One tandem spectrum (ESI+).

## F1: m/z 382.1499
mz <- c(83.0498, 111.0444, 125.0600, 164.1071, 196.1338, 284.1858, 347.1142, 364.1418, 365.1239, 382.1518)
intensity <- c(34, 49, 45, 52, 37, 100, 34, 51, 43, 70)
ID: Ion formula probably C18H24NO8+. Estimated probability 0.65. RT 3.7 min.
Peaks:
- m/z 382.1518 precursor
- m/z 365.1239 C18H21O8+
- m/z 364.1418 C18H22NO7+
- m/z 347.1142 C18H19O7+
- m/z 196.1338 C11H18NO2+
- m/z 164.1071 C10H14NO+
- m/z 125.0600 C7H9O2+
- m/z 111.0444 C6H7O2+
- m/z 83.0498 C5H7O+

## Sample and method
Source given for the study: environmental samples
Instrument: Q Exactive
Preparation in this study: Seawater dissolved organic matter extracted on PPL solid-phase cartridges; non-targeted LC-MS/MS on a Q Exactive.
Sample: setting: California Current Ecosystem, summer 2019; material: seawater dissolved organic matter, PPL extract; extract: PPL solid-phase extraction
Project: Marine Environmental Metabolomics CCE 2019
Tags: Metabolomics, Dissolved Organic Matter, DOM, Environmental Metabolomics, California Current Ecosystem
